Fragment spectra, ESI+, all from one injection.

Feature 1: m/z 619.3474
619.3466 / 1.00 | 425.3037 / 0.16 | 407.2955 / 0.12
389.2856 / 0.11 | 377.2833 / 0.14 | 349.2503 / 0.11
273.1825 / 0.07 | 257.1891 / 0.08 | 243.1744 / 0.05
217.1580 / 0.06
Best ion formula, uncertain: C34H51O10+. (p = 0.81). tR 430 s.
Peak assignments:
- m/z 619.3466 C34H51O10+ (precursor)
- m/z 425.3037 C28H41O3+
- m/z 407.2955 C28H39O2+
- m/z 389.2856 C28H37O+
- m/z 377.2833 C27H37O+
- m/z 257.1891 C18H25O+
- m/z 243.1744 C17H23O+
- m/z 217.1580 C15H21O+

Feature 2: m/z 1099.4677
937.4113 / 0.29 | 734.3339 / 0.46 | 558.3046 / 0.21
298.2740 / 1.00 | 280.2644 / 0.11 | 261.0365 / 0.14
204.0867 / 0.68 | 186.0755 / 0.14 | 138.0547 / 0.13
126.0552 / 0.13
Best ion formula, uncertain: C54H76NaO22+. Another ion of the same compound would help confirm this. Some main peaks are unassigned, so the spectrum may be mixed. tR 382 s.

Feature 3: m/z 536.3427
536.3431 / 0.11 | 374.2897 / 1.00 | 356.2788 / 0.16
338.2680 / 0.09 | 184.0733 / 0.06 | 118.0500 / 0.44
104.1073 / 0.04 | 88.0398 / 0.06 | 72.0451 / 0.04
Likely formula C26H49NO10 ([M+H]+, ion C26H50NO10+). Class: Fatty Acyls. (p = 0.86). tR 418 s.
Peak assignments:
- m/z 536.3431 C26H50NO10+ (precursor)
- m/z 374.2897 C20H40NO5+
- m/z 356.2788 C20H38NO4+
- m/z 338.2680 C20H36NO3+
- m/z 118.0500 C4H8NO3+
- m/z 88.0398 C3H6NO2+

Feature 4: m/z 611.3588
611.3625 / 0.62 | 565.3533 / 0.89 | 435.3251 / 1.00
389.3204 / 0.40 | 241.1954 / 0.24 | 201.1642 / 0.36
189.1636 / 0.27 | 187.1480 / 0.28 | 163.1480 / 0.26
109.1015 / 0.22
Losses from the precursor: CH2O2 to 565.3533. Ranked ion formulas (unconfirmed): C36H51O8+, score 0.72. If right, neutral C36H50O8, [M+H]+. If C36H51O8+: main product ions: 565.3533 C35H49O6+, 435.3251 C30H43O2+, 389.3204 C29H41+, 241.1954 C18H25+, 201.1642 C15H21+, 189.1636 C14H21+, 187.1480 C14H19+, 163.1480 C12H19+, 109.1015 C8H13+. tR 372 s.

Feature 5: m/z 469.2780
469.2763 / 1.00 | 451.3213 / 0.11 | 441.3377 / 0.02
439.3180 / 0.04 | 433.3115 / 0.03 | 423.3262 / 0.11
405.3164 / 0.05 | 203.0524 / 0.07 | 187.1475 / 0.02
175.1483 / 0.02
No annotation. tR 372 s.

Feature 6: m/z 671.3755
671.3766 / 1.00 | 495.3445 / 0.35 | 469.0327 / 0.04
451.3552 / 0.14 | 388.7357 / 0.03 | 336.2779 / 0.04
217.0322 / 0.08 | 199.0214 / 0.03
Likely formula C36H56O10 ([M+Na]+, ion C36H56NaO10+). (p = 0.86). tR 433 s.
Peak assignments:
- m/z 671.3766 C36H56NaO10+ (precursor)
- m/z 495.3445 C30H48NaO4+
- m/z 451.3552 C29H48NaO2+
- m/z 217.0322 C6H10NaO7+
- m/z 199.0214 C6H8NaO6+
Chance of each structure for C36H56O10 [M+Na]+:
- CC1(C)CCC2(C(=O)O)CCC3(C)C(=CCC4C5(C)CCC(OC6OC(C(=O)O)C(O)C(O)C6O)C(C)(CO)C5CCC43C)C2C1 (0.28)
- other (0.72)

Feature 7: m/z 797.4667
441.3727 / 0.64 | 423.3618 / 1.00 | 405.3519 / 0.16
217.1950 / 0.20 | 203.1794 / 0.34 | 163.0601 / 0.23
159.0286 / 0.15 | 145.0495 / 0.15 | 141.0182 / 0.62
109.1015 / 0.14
Tentatively Soyasaponin III, CC1(C)CC(O)C2(C)CCC3(C)C(=CCC4C5(C)CCC(OC6OC(C(=O)O)C(O)C(O)C6OC6OC(CO)C(O)C(O)C6O)C(C)(CO)C5CCC43C)C2C1 or a related isomer (C42H68O14, [M+H]+). Class: Prenol lipids. (p = 0.67). tR 403 s.
Peak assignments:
- m/z 441.3727 C30H49O2+
- m/z 423.3618 C30H47O+
- m/z 405.3519 C30H45+
- m/z 217.1950 C16H25+
- m/z 203.1794 C15H23+
- m/z 163.0601 C6H11O5+
- m/z 159.0286 C6H7O5+
- m/z 145.0495 C6H9O4+
- m/z 141.0182 C6H5O4+
- m/z 109.1015 C8H13+
Chance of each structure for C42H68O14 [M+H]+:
- Soyasaponin III, CC1(C)CC(O)C2(C)CCC3(C)C(=CCC4C5(C)CCC(OC6OC(C(=O)O)C(O)C(O)C6OC6OC(CO)C(O)C(O)C6O)C(C)(CO)C5CCC43C)C2C1 (0.67)
- CC1(C)CC2C3=CCC4C5(C)CCC(OC6OC(C(=O)O)C(O)C(O)C6OC6OC(CO)C(O)C(O)C6O)C(C)(CO)C5CCC4(C)C3(C)CCC2(C)CC1O (0.07)
- other (0.26)

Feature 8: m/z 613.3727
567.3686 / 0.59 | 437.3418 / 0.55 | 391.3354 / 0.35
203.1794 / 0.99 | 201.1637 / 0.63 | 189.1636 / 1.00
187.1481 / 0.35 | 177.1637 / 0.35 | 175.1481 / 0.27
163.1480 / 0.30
Tentatively CC1(C)CCC2(C(=O)O)CCC3(C)C(=CCC4C5(C)CCC(OC6OC(C(=O)O)C(O)C(O)C6O)C(C)(CO)C5CCC43C)C2C1 or a related isomer (C36H56O10, [M+H-2H2O]+). Class: Prenol lipids. (p = 0.51). tR 434 s.
Peak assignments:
- m/z 567.3686 C35H51O6+ (loss of CH2O2)
- m/z 437.3418 C30H45O2+
- m/z 391.3354 C29H43+
- m/z 203.1794 C15H23+
- m/z 201.1637 C15H21+
- m/z 189.1636 C14H21+
- m/z 187.1481 C14H19+
- m/z 177.1637 C13H21+
- m/z 175.1481 C13H19+
- m/z 163.1480 C12H19+

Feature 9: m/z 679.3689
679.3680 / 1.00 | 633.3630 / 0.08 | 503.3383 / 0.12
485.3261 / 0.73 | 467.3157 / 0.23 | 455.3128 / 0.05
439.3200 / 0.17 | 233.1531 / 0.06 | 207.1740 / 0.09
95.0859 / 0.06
Likely formula C36H54O12 ([M+H]+, ion C36H55O12+). (p = 0.88). tR 392 s.
Peak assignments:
- m/z 679.3680 C36H55O12+ (precursor)
- m/z 633.3630 C35H53O10+ (loss of CH2O2)
- m/z 503.3383 C30H47O6+
- m/z 485.3261 C30H45O5+
- m/z 467.3157 C30H43O4+
- m/z 439.3200 C29H43O3+
- m/z 233.1531 C15H21O2+
- m/z 207.1740 C14H23O+
- m/z 95.0859 C7H11+

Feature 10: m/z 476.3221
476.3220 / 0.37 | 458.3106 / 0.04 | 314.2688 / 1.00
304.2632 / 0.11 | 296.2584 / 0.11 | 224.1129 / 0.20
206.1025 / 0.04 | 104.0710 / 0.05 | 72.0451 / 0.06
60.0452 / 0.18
Losses from the precursor: C6H10O5 to 314.2688, C6H12O6 to 296.2584. Ranked ion formulas (unconfirmed): C24H46NO8+, score 0.89. If right, neutral C24H45NO8, [M+H]+. If C24H46NO8+: assigned ions: 458.3106 C24H44NO7+, 314.2688 C18H36NO3+, 296.2584 C18H34NO2+, 224.1129 C8H18NO6+, 206.1025 C8H16NO5+, 104.0710 C4H10NO2+, 72.0451 C3H6NO+, 60.0452 C2H6NO+. tR 393 s.

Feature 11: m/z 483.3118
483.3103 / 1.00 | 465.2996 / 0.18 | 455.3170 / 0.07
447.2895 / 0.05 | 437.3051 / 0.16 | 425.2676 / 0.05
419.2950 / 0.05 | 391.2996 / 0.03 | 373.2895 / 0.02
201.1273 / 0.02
Losses from the precursor: CO to 455.3170, CH2O2 + H2O to 419.2950. Ranked ion formulas (unconfirmed): C30H43O5+, score 0.83. If C30H43O5+: fragments: 465.2996 C30H41O4+, 455.3170 C29H43O4+, 447.2895 C30H39O3+, 437.3051 C29H41O3+, 425.2676 C27H37O4+, 419.2950 C29H39O2+, 391.2996 C28H39O+, 373.2895 C28H37+, 201.1273 C14H17O+. tR 371 s.

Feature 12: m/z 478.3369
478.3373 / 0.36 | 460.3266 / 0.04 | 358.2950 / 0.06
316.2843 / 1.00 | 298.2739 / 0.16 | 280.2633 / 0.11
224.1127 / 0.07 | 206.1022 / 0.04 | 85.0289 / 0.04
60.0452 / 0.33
A weak lead: HexCer 18:0;O2, C24H47NO8, [M+H]+. (p = 0.62). tR 400 s.
Peak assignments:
- m/z 478.3373 C24H48NO8+ (precursor)
- m/z 460.3266 C24H46NO7+ (loss of H2O)
- m/z 358.2950 C20H40NO4+
- m/z 316.2843 C18H38NO3+
- m/z 298.2739 C18H36NO2+
- m/z 280.2633 C18H34NO+
- m/z 224.1127 C8H18NO6+
- m/z 206.1022 C8H16NO5+
- m/z 85.0289 C4H5O2+
- m/z 60.0452 C2H6NO+

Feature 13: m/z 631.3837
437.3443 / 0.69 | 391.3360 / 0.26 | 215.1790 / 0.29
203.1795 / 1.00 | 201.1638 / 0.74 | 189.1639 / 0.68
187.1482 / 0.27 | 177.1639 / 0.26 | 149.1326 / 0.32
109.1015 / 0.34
Tentatively CC1(C)CCC2(C(=O)O)CCC3(C)C(=CCC4C5(C)CCC(OC6OC(C(=O)O)C(O)C(O)C6O)C(C)(CO)C5CCC43C)C2C1 or a related isomer (C36H56O10, [M+H-H2O]+). (p = 0.58). tR 399 s.
Peak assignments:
- m/z 391.3360 C29H43+
- m/z 215.1790 C16H23+
- m/z 203.1795 C15H23+
- m/z 201.1638 C15H21+
- m/z 189.1639 C14H21+
- m/z 187.1482 C14H19+
- m/z 177.1639 C13H21+
- m/z 149.1326 C11H17+
- m/z 109.1015 C8H13+
Chance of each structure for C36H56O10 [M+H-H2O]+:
- CC1(C)CCC2(C(=O)O)CCC3(C)C(=CCC4C5(C)CCC(OC6OC(C(=O)O)C(O)C(O)C6O)C(C)(CO)C5CCC43C)C2C1 (0.27)
- other (0.73)

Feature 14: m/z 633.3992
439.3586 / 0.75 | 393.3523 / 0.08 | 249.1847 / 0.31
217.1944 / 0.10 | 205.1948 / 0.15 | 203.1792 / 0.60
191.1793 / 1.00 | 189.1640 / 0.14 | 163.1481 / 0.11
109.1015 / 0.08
Likely Calenduloside E, CC1(C)CCC2(C(=O)O)CCC3(C)C(=CCC4C5(C)CCC(OC6OC(C(=O)O)C(O)C(O)C6O)C(C)(C)C5CCC43C)C2C1 or a close isomer (C36H56O9, [M+H]+). Class: Prenol lipids. (p = 0.77). tR 380 s.
Peak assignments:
- m/z 439.3586 C30H47O2+
- m/z 393.3523 C29H45+
- m/z 249.1847 C16H25O2+
- m/z 217.1944 C16H25+
- m/z 205.1948 C15H25+
- m/z 203.1792 C15H23+
- m/z 191.1793 C14H23+
- m/z 189.1640 C14H21+
- m/z 163.1481 C12H19+
- m/z 109.1015 C8H13+
Chance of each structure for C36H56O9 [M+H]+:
- Calenduloside E, CC1(C)CCC2(C(=O)O)CCC3(C)C(=CCC4C5(C)CCC(OC6OC(C(=O)O)C(O)C(O)C6O)C(C)(C)C5CCC43C)C2C1 (0.77)
- CC1CCC2(C(=O)O)CCC3(C)C(=CCC4C5(C)CCC(OC(=O)C(O)C(O)C(O)C(O)C=O)C(C)(C)C5CCC43C)C2C1C (0.04)
- other (0.19)

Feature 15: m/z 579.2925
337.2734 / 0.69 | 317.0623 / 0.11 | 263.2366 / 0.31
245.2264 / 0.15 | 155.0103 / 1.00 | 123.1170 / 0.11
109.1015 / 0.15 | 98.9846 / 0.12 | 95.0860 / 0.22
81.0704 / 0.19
Best ion formula, uncertain: C27H48O11P+. Class: Glycerophospholipids. (p = 0.81). tR 444 s.
Peak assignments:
- m/z 337.2734 C21H37O3+
- m/z 317.0623 C9H18O10P+
- m/z 263.2366 C18H31O+
- m/z 245.2264 C18H29+
- m/z 155.0103 C3H8O5P+
- m/z 123.1170 C9H15+
- m/z 109.1015 C8H13+
- m/z 98.9846 H4O4P+
- m/z 95.0860 C7H11+
- m/z 81.0704 C6H9+

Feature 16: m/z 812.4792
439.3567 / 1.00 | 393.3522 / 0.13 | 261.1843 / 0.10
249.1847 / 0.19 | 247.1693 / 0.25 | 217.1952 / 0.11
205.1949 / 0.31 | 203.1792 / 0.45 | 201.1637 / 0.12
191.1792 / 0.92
Tentatively CC1(C)CCC2(C(=O)O)CCC3(C)C(=CCC4C5(C)CCC(OC6OC(CO)C(O)C(O)C6OC6OC(C(=O)O)C(O)C(O)C6O)C(C)(C)C5CCC43C)C2C1 or a related isomer (C42H66O14, [M+NH4]+). Class: Prenol lipids. (p = 0.52). tR 379 s.
Peak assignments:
- m/z 439.3567 C30H47O2+
- m/z 393.3522 C29H45+
- m/z 261.1843 C17H25O2+
- m/z 249.1847 C16H25O2+
- m/z 247.1693 C16H23O2+
- m/z 217.1952 C16H25+
- m/z 205.1949 C15H25+
- m/z 203.1792 C15H23+
- m/z 201.1637 C15H21+
- m/z 191.1792 C14H23+
Chance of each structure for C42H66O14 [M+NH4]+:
- Calendulaglycoside E, CC1(C)CCC2(C(=O)O)CCC3(C)C(=CCC4C5(C)CCC(OC6OC(C(=O)O)C(OC7OC(CO)C(O)C(O)C7O)C(O)C6O)C(C)(C)C5CCC43C)C2C1 (0.07)
- CC1(C)CCC2(C(=O)O)CCC3(C)C(=CCC4C5(C)CCC(OC6OC(CO)C(O)C(O)C6OC6OC(C(=O)O)C(O)C(O)C6O)C(C)(C)C5CCC43C)C2C1 (0.04)
- other (0.89)

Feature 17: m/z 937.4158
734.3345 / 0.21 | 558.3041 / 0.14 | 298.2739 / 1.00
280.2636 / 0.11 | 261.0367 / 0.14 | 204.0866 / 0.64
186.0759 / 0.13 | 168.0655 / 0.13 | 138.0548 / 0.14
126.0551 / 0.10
Losses from the precursor: C8H13NO5 to 734.3345. Small ions: 168.0655 C8H10NO3+, 138.0548 C7H8NO2+, 126.0551 C6H8NO2+. tR 394 s.

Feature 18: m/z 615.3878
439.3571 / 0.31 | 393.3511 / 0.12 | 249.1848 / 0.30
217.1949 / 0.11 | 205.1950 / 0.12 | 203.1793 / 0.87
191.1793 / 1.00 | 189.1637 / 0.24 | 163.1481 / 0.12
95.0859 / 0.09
Tentatively Calenduloside E, CC1(C)CCC2(C(=O)O)CCC3(C)C(=CCC4C5(C)CCC(OC6OC(C(=O)O)C(O)C(O)C6O)C(C)(C)C5CCC43C)C2C1 or a related isomer (C36H56O9, [M+H-H2O]+). (p = 0.59). tR 380 s.
Peak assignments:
- m/z 439.3571 C30H47O2+
- m/z 393.3511 C29H45+
- m/z 249.1848 C16H25O2+
- m/z 217.1949 C16H25+
- m/z 205.1950 C15H25+
- m/z 203.1793 C15H23+
- m/z 191.1793 C14H23+
- m/z 189.1637 C14H21+
- m/z 163.1481 C12H19+
- m/z 95.0859 C7H11+
Chance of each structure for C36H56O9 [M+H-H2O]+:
- Calenduloside E, CC1(C)CCC2(C(=O)O)CCC3(C)C(=CCC4C5(C)CCC(OC6OC(C(=O)O)C(O)C(O)C6O)C(C)(C)C5CCC43C)C2C1 (0.59)
- CC1CCC2(C(=O)O)CCC3(C)C(=CCC4C5(C)CCC(OC(=O)C(O)C(O)C(O)C(O)C=O)C(C)(C)C5CCC43C)C2C1C (0.06)
- CC1(C)CCC2(C(=O)OC3OC(C(=O)O)C(O)C(O)C3O)CCC3(C)C(=CCC4C5(C)CCC(O)C(C)(C)C5CCC43C)C2C1 (in silico) (0.04)
- other (0.31)

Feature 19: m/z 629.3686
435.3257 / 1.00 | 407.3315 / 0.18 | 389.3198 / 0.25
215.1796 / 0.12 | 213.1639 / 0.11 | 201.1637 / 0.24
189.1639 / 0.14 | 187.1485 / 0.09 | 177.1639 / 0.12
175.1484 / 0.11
Best ion formula, uncertain: C36H53O9+. (p = 0.63). tR 440 s.
Peak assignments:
- m/z 435.3257 C30H43O2+
- m/z 407.3315 C29H43O+
- m/z 389.3198 C29H41+
- m/z 215.1796 C16H23+
- m/z 213.1639 C16H21+
- m/z 201.1637 C15H21+
- m/z 189.1639 C14H21+
- m/z 187.1485 C14H19+
- m/z 177.1639 C13H21+
- m/z 175.1484 C13H19+

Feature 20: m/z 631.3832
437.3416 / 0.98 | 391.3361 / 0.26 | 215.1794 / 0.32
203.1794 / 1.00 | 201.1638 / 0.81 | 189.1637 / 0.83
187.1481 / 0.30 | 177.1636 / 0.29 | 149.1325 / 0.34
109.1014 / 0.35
Tentatively CC1(C)CCC2(C(=O)O)CCC3(C)C(=CCC4C5(C)CCC(OC6OC(C(=O)O)C(O)C(O)C6O)C(C)(CO)C5CCC43C)C2C1 or a related isomer (C36H56O10, [M+H-H2O]+). (p = 0.58). tR 433 s.
Peak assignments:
- m/z 437.3416 C30H45O2+
- m/z 391.3361 C29H43+
- m/z 215.1794 C16H23+
- m/z 203.1794 C15H23+
- m/z 201.1638 C15H21+
- m/z 189.1637 C14H21+
- m/z 187.1481 C14H19+
- m/z 177.1636 C13H21+
- m/z 149.1325 C11H17+
- m/z 109.1014 C8H13+
Chance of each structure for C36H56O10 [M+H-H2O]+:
- CC1(C)CCC2(C(=O)O)CCC3(C)C(=CCC4C5(C)CCC(OC6OC(C(=O)O)C(O)C(O)C6O)C(C)(CO)C5CCC43C)C2C1 (0.27)
- other (0.73)

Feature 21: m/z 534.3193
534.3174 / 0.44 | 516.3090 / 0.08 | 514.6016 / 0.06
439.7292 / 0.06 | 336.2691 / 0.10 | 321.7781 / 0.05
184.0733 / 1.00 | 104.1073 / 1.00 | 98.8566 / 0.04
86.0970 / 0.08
Probably PC 18:2, C26H48NO8P, as [M+H]+. (p = 0.87). tR 426 s.
Peak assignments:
- m/z 534.3174 C26H49NO8P+ (precursor)
- m/z 516.3090 C26H47NO7P+ (loss of H2O)
- m/z 336.2691 C24H34N+
- m/z 184.0733 C5H15NO4P+
- m/z 104.1073 C5H14NO+
- m/z 86.0970 C5H12N+

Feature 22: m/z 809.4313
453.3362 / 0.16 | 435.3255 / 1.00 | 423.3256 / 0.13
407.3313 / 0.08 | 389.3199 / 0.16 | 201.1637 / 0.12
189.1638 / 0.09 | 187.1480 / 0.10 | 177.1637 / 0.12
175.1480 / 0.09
Likely formula C42H64O15 ([M+H]+, ion C42H65O15+). (p = 0.75). tR 407 s.
Peak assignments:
- m/z 453.3362 C30H45O3+
- m/z 435.3255 C30H43O2+
- m/z 423.3256 C29H43O2+
- m/z 407.3313 C29H43O+
- m/z 389.3199 C29H41+
- m/z 201.1637 C15H21+
- m/z 189.1638 C14H21+
- m/z 187.1480 C14H19+
- m/z 177.1637 C13H21+
- m/z 175.1480 C13H19+

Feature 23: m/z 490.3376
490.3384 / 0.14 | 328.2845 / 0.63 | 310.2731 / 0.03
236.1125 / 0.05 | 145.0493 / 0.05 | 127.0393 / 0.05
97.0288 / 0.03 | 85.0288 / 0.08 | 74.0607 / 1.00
Losses from the precursor: C6H10O5 to 328.2845. Ranked ion formulas (unconfirmed): C25H48NO8+, score 0.75. If C25H48NO8+: assigned ions: 328.2845 C19H38NO3+, 236.1125 C9H18NO6+, 145.0493 C6H9O4+, 127.0393 C6H7O3+, 85.0288 C4H5O2+. tR 425 s.

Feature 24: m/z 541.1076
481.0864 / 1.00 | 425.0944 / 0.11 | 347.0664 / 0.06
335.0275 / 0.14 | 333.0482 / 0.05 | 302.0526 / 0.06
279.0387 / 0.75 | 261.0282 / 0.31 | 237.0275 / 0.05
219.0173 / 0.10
Losses from the precursor: C2H4O2 to 481.0864. tR 412 s.

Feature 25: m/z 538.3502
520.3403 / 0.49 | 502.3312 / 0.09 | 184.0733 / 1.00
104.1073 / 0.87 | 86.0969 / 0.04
Probably LPC 18:1;O, C26H52NO8P, as [M+H]+. (p = 0.90). tR 436 s.
Peak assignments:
- m/z 520.3403 C26H51NO7P+ (loss of H2O)
- m/z 502.3312 C26H49NO6P+ (loss of 2 H2O)
- m/z 184.0733 C5H15NO4P+
- m/z 104.1073 C5H14NO+
- m/z 86.0969 C5H12N+

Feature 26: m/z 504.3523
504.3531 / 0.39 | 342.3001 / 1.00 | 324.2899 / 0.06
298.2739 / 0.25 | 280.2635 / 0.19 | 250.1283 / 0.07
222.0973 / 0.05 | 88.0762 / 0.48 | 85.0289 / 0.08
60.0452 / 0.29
Losses from the precursor: C6H10O5 to 342.3001. Ranked ion formulas (unconfirmed): C26H50NO8+, score 0.87. If right, neutral C26H49NO8, [M+H]+. If C26H50NO8+: fragment formulas: 342.3001 C20H40NO3+, 324.2899 C20H38NO2+, 298.2739 C18H36NO2+, 280.2635 C18H34NO+, 250.1283 C10H20NO6+, 222.0973 C8H16NO6+, 88.0762 C4H10NO+, 85.0289 C4H5O2+, 60.0452 C2H6NO+. tR 433 s.

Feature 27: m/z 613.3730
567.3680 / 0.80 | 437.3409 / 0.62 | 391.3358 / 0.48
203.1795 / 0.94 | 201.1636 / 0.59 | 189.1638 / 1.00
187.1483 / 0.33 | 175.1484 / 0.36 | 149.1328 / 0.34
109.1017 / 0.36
Tentatively CC1(C)CCC2(C(=O)O)CCC3(C)C(=CCC4C5(C)CCC(OC6OC(C(=O)O)C(O)C(O)C6O)C(C)(CO)C5CCC43C)C2C1 or a related isomer (C36H56O10, [M+H-2H2O]+). (p = 0.51). tR 400 s.
Peak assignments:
- m/z 567.3680 C35H51O6+ (loss of CH2O2)
- m/z 437.3409 C30H45O2+
- m/z 391.3358 C29H43+
- m/z 203.1795 C15H23+
- m/z 201.1636 C15H21+
- m/z 189.1638 C14H21+
- m/z 187.1483 C14H19+
- m/z 175.1484 C13H19+
- m/z 149.1328 C11H17+
- m/z 109.1017 C8H13+

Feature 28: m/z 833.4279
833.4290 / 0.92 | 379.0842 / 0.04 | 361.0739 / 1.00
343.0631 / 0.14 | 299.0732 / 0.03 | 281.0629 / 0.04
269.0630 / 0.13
Tentatively CC1(C)CCC2(C(=O)O)CCC3(C)C(=CCC4C5(C)CCC(OC6OC(C(=O)O)C(O)C(O)C6OC6OC(CO)C(O)C(O)C6O)C(C)(CO)C5CCC43C)C2C1 or a related isomer (C42H66O15, [M+Na]+). (p = 0.51). tR 399 s.
Peak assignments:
- m/z 833.4290 C42H66NaO15+ (precursor)
- m/z 361.0739 C12H18NaO11+
- m/z 343.0631 C12H16NaO10+
- m/z 281.0629 C11H14NaO7+
- m/z 269.0630 C10H14NaO7+
Chance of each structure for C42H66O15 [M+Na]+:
- CC1(C)CCC2(C(=O)O)CCC3(C)C(=CCC4C5(C)CCC(OC6OC(C(=O)O)C(O)C(O)C6OC6OC(CO)C(O)C(O)C6O)C(C)(CO)C5CCC43C)C2C1 (0.14)
- Azukisaponin III, CC1(C(=O)O)CCC2(C)CCC3(C)C(=CCC4C5(C)CCC(OC6OC(C(=O)O)C(O)C(O)C6OC6OC(CO)C(O)C(O)C6O)C(C)(CO)C5CCC43C)C2C1 (0.12)
- CC1(C)CCC2(C(=O)O)C(O)CC3(C)C(=CCC4C5(C)CCC(OC6OC(C(=O)O)C(O)(C7OC(CO)C(O)C(O)C7O)C(O)C6O)C(C)(C)C5CCC43C)C2C1 (0.04)
- other (0.70)

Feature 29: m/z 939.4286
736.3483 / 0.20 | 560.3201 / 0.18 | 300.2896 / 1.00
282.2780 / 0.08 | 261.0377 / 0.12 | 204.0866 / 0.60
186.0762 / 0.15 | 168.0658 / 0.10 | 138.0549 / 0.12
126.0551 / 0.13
Losses from the precursor: C8H13NO5 to 736.3483. Small ions: 168.0658 C8H10NO3+, 138.0549 C7H8NO2+, 126.0551 C6H8NO2+. tR 406 s.

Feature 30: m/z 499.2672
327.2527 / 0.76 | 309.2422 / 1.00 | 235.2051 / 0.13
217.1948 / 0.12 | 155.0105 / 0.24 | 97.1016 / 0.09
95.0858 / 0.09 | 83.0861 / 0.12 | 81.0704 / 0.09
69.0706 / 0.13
A weak lead: LPG 16:1;O, C22H43O10P, [M+H]+. (p = 0.51). tR 393 s.
Peak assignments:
- m/z 327.2527 C19H35O4+
- m/z 309.2422 C19H33O3+
- m/z 235.2051 C16H27O+
- m/z 217.1948 C16H25+
- m/z 155.0105 C3H8O5P+
- m/z 97.1016 C7H13+
- m/z 95.0858 C7H11+
- m/z 83.0861 C6H11+
- m/z 81.0704 C6H9+
- m/z 69.0706 C5H9+

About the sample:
Organism: Sesbania emerus
Acquired on: Orbitrap Fusion
Study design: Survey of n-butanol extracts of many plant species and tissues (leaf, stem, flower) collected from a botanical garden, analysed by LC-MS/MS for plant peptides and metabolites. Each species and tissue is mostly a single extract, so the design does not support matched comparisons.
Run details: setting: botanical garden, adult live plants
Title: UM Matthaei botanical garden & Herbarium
